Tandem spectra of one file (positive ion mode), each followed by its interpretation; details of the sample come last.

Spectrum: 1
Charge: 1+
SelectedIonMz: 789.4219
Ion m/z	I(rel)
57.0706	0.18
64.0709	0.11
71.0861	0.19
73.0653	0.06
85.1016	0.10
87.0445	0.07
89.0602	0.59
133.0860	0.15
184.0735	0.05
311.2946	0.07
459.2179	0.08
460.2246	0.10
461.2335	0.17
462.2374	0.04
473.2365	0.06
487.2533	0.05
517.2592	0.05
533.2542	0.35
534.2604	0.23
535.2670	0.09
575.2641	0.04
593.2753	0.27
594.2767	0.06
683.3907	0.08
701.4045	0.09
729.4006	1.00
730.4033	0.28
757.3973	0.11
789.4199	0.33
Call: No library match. No formula scored well. Low-mass fragments fit 89.0602 C4H9O2+, 87.0445 C4H7O2+, 85.1016 C6H13+, 73.0653 C4H9O+, 71.0861 C5H11+, 57.0706 C4H9+. Commonly read as 89.0602 (polyethylene glycol unit), though other structures fit. RT 8.3 min.

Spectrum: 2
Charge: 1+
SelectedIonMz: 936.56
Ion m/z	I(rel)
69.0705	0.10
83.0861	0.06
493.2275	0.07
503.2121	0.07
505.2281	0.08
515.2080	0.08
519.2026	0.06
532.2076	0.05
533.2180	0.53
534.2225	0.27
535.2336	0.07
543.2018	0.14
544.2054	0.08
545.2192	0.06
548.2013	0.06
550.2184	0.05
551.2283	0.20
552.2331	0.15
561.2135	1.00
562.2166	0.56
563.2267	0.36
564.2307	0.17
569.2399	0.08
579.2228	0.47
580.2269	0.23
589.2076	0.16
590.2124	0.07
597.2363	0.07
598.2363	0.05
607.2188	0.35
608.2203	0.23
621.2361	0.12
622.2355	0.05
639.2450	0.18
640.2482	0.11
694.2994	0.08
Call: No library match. No formula scored well. Low-mass fragments fit 83.0861 C6H11+, 69.0705 C5H9+. RT 8.8 min.

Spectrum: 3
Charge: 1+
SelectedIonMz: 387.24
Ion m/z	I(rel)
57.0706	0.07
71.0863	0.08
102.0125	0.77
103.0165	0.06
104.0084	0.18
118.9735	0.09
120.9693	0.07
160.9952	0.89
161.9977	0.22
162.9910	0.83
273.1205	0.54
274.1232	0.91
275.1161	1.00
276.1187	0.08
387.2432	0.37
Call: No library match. No formula scored well. Low-mass fragments fit 71.0863 C5H11+, 57.0706 C4H9+. RT 8.5 min.

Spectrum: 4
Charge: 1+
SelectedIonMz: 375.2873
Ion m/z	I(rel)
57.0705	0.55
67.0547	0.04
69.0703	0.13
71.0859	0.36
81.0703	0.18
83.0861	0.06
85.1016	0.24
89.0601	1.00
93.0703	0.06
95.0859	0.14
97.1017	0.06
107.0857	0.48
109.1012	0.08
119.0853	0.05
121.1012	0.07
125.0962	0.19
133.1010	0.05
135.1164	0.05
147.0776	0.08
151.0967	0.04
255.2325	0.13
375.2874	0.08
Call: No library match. No formula scored well. Low-mass fragments fit 125.0962 C8H13O+, 119.0853 C9H11+, 109.1012 C8H13+, 107.0857 C8H11+, 97.1017 C7H13+, 95.0859 C7H11+, 93.0703 C7H9+, 89.0601 C4H9O2+, 85.1016 C6H13+, 83.0861 C6H11+, 81.0703 C6H9+, 71.0859 C5H11+, 69.0703 C5H9+, 57.0705 C4H9+. Commonly read as 89.0601 (polyethylene glycol unit), though other structures fit. RT 8.2 min.

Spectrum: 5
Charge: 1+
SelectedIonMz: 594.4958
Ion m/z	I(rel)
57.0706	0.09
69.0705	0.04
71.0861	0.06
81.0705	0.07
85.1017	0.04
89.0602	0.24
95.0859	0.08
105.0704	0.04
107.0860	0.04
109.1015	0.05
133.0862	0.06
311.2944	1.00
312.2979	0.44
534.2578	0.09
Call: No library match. No formula scored well. Low-mass fragments fit 95.0859 C7H11+, 89.0602 C4H9O2+, 81.0705 C6H9+, 71.0861 C5H11+, 57.0706 C4H9+. Commonly read as 89.0602 (polyethylene glycol unit), though other structures fit. RT 8.3 min.

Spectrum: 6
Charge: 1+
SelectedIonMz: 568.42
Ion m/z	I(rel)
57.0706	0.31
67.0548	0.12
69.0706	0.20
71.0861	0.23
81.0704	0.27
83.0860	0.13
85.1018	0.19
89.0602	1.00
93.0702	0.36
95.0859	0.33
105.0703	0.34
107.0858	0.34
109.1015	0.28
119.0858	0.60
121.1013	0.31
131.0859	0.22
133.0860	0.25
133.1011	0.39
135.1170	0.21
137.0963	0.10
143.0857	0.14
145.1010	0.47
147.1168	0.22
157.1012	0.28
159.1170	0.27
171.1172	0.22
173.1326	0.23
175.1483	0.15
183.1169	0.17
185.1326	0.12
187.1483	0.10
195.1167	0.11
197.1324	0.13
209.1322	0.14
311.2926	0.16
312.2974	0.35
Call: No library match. No formula scored well. Low-mass fragments fit 173.1326 C13H17+, 171.1172 C13H15+, 159.1170 C12H15+, 157.1012 C12H13+, 145.1010 C11H13+, 143.0857 C11H11+, 137.0963 C9H13O+, 131.0859 C10H11+, 119.0858 C9H11+, 109.1015 C8H13+, 107.0858 C8H11+, 105.0703 C8H9+, 95.0859 C7H11+, 93.0702 C7H9+, 89.0602 C4H9O2+, 85.1018 C6H13+, 83.0860 C6H11+, 81.0704 C6H9+, 71.0861 C5H11+, 69.0706 C5H9+, 67.0548 C5H7+, 57.0706 C4H9+. Commonly read as 89.0602 (polyethylene glycol unit), though other structures fit. RT 8.5 min.

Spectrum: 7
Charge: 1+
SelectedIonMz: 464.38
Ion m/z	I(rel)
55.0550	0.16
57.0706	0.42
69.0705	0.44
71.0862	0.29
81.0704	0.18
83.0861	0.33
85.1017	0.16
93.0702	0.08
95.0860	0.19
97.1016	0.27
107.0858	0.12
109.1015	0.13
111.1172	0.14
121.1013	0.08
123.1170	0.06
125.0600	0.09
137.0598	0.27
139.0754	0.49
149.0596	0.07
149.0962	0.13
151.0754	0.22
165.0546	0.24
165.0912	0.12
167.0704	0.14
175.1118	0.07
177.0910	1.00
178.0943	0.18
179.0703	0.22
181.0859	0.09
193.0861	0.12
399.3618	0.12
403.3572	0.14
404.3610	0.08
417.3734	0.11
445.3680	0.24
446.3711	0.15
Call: The ion is C29H51O4+. The selected precursor is its M+1 isotope peak. Confidence 0.93. RT 7.9 min.

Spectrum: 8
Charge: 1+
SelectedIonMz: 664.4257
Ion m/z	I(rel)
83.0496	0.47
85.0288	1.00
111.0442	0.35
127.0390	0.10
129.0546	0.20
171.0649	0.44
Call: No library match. No formula scored well. Low-mass fragments fit 127.0390 C6H7O3+, 111.0442 C6H7O2+, 85.0288 C4H5O2+, 83.0496 C5H7O+. RT 7.8 min.

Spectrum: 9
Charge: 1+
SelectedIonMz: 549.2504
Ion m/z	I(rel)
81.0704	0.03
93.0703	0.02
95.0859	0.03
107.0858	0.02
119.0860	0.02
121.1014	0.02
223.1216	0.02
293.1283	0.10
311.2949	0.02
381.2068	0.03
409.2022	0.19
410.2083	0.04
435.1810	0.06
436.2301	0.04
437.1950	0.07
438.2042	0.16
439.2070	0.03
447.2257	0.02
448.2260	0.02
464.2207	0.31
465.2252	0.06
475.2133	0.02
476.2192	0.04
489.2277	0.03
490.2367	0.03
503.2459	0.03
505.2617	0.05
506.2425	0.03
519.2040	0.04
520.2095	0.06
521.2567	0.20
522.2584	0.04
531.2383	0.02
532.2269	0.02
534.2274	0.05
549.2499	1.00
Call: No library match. No formula scored well. Low-mass fragments fit 119.0860 C9H11+, 107.0858 C8H11+, 95.0859 C7H11+, 93.0703 C7H9+, 81.0704 C6H9+. RT 7.8 min.

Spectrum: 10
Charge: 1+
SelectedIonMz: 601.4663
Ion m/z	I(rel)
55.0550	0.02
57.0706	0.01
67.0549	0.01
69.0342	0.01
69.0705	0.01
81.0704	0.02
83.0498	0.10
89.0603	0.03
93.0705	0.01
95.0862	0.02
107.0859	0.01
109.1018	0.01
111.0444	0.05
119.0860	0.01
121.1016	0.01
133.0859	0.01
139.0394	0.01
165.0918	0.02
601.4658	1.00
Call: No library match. No formula scored well. Low-mass fragments fit 165.0918 C10H13O2+, 139.0394 C7H7O3+, 119.0860 C9H11+, 111.0444 C6H7O2+, 109.1018 C8H13+, 107.0859 C8H11+, 95.0862 C7H11+, 93.0705 C7H9+, 89.0603 C4H9O2+, 83.0498 C5H7O+, 81.0704 C6H9+, 69.0705 C5H9+, 69.0342 C4H5O+, 67.0549 C5H7+, 57.0706 C4H9+, 55.0550 C4H7+. Commonly read as 89.0603 (polyethylene glycol unit), though other structures fit. RT 8.8 min.

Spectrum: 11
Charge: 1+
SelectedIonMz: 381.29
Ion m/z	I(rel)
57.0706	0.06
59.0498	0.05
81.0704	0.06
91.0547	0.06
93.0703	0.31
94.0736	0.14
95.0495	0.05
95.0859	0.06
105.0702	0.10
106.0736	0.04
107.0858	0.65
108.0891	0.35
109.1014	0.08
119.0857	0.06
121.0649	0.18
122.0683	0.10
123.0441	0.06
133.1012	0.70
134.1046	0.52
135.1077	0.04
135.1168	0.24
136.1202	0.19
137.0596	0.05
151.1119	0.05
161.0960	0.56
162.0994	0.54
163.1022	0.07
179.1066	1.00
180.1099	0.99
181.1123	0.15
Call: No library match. No formula scored well. Low-mass fragments fit 123.0441 C7H7O2+, 121.0649 C8H9O+, 119.0857 C9H11+, 109.1014 C8H13+, 107.0858 C8H11+, 105.0702 C8H9+, 95.0859 C7H11+, 95.0495 C6H7O+, 93.0703 C7H9+, 91.0547 C7H7+, 81.0704 C6H9+, 57.0706 C4H9+. RT 7.7 min.

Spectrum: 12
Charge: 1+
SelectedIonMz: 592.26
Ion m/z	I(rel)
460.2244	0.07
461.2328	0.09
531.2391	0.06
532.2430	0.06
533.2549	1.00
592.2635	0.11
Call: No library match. No formula scored well. RT 7.6 min.

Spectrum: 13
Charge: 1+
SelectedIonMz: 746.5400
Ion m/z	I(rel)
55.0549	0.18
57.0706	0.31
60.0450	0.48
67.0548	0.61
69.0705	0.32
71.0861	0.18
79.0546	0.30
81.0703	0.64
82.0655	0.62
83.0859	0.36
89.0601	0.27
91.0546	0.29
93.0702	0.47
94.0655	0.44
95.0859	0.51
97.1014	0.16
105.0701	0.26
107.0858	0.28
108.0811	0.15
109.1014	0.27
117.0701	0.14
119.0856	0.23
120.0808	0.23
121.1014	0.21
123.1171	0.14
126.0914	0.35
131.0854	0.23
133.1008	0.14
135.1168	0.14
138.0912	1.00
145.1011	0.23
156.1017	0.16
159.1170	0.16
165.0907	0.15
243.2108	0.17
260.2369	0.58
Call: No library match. No formula scored well. Low-mass fragments fit 159.1170 C12H15+, 145.1011 C11H13+, 131.0854 C10H11+, 126.0914 C7H12NO+, 123.1171 C9H15+, 120.0808 C8H10N+, 119.0856 C9H11+, 117.0701 C9H9+, 109.1014 C8H13+, 108.0811 C7H10N+, 107.0858 C8H11+, 105.0701 C8H9+, 97.1014 C7H13+, 95.0859 C7H11+, 94.0655 C6H8N+, 93.0702 C7H9+, 91.0546 C7H7+, 89.0601 C4H9O2+, 83.0859 C6H11+, 82.0655 C5H8N+, 81.0703 C6H9+, 79.0546 C6H7+, 71.0861 C5H11+, 69.0705 C5H9+, 67.0548 C5H7+, 60.0450 C2H6NO+, 57.0706 C4H9+, 55.0549 C4H7+. Commonly read as 120.0808 (phenylalanine immonium), 91.0546 (benzyl or tropylium), 89.0601 (polyethylene glycol unit), though other structures fit. RT 8.0 min.

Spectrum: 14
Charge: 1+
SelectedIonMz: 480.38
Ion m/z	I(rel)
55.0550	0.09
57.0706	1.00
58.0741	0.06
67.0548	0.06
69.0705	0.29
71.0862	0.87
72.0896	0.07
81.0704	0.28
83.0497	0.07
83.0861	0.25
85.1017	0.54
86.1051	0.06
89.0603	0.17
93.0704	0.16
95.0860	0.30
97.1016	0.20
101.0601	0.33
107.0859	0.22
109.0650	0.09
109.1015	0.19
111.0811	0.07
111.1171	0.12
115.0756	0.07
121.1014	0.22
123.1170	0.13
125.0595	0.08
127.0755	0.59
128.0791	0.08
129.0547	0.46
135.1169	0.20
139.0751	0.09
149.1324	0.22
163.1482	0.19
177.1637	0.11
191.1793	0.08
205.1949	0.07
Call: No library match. No formula scored well. Low-mass fragments fit 163.1482 C12H19+, 149.1324 C11H17+, 129.0547 C6H9O3+, 127.0755 C7H11O2+, 123.1170 C9H15+, 115.0756 C6H11O2+, 111.1171 C8H15+, 111.0811 C7H11O+, 109.1015 C8H13+, 109.0650 C7H9O+, 107.0859 C8H11+, 101.0601 C5H9O2+, 97.1016 C7H13+, 95.0860 C7H11+, 93.0704 C7H9+, 89.0603 C4H9O2+, 85.1017 C6H13+, 83.0861 C6H11+, 83.0497 C5H7O+, 81.0704 C6H9+, 71.0862 C5H11+, 69.0705 C5H9+, 67.0548 C5H7+, 57.0706 C4H9+, 55.0550 C4H7+. Commonly read as 89.0603 (polyethylene glycol unit), though other structures fit. RT 8.5 min.

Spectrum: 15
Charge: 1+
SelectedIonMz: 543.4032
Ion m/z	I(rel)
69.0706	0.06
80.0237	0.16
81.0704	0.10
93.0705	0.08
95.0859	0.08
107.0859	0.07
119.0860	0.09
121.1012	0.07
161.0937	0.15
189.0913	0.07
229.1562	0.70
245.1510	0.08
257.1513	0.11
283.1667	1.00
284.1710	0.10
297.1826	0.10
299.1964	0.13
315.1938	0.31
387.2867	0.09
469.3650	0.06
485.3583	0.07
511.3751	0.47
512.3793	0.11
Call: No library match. No formula scored well. Low-mass fragments fit 119.0860 C9H11+, 107.0859 C8H11+, 95.0859 C7H11+, 93.0705 C7H9+, 81.0704 C6H9+, 69.0706 C5H9+. RT 8.5 min.

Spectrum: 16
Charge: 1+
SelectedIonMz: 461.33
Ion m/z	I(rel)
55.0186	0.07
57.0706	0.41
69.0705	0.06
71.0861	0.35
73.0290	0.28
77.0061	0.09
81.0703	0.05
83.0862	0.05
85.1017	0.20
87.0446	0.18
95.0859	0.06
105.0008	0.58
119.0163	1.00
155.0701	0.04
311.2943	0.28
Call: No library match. No formula scored well. Low-mass fragments fit 95.0859 C7H11+, 87.0446 C4H7O2+, 85.1017 C6H13+, 81.0703 C6H9+, 73.0290 C3H5O2+, 71.0861 C5H11+, 69.0705 C5H9+, 57.0706 C4H9+, 55.0186 C3H3O+. RT 8.4 min.

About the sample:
Sample origin: Euphorbiaceae
Mass spectrometer: Q-Exactive Plus
Preparation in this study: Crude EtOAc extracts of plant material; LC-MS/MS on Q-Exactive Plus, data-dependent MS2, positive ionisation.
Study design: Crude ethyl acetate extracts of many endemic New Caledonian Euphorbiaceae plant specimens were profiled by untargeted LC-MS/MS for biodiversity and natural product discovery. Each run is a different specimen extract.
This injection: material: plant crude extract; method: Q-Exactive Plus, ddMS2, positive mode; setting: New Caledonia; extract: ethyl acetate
Data set: New Caledonian Euphorbiaceae part2
